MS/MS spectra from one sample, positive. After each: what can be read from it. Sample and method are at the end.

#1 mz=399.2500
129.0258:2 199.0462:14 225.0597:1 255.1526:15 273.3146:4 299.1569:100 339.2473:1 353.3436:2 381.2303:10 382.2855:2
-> Ion formula C18H40O7P+; adduct and structure open. A better scan would help confirm this. Some main peaks are unassigned, so the spectrum may be mixed. Observed at 4553 s.

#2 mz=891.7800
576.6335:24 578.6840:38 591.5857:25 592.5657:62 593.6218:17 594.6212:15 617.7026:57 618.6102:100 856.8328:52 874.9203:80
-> Best ion formula, uncertain: C59H103O5+. Observed at 4222 s.

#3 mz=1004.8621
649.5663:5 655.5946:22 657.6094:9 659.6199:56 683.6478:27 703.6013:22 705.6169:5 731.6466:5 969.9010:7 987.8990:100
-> Best ion formula, uncertain: C65H114NO6+. Observed at 4281 s.

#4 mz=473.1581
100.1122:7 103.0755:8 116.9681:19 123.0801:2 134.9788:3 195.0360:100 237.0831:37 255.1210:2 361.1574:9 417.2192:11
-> Low-mass fragments fit 103.0755 C5H11O2+, 100.1122 C6H14N+. Observed at 4585 s.

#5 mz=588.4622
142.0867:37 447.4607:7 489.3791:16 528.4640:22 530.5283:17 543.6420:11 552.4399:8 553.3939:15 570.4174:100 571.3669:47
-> Best ion formula, uncertain: C36H62NO5+. A better scan would help confirm this. Observed at 4635 s.

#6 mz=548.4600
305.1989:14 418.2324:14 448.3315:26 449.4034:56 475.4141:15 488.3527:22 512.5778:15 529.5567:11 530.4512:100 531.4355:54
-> Losses from the precursor: NH3 to 531.4355, H2O to 530.4512. Candidate ion formulas, none certain: C34H63NO2P+, score 0.10. Observed at 4631 s.

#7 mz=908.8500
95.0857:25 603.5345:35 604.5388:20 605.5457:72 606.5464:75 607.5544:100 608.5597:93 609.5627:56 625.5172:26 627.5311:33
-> Low-mass fragments fit 95.0857 C7H11+. Observed at 4309 s.

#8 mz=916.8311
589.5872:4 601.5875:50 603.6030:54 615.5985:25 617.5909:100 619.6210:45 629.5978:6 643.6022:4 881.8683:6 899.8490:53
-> Best ion formula, uncertain: C58H110NO6+. Observed at 4295 s.

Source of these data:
Sample origin: Mus musculus
Acquired on: LTQ Orbitrap Velos
Method: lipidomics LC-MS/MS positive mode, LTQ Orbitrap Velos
Material: lung
Time: 4 days
Project: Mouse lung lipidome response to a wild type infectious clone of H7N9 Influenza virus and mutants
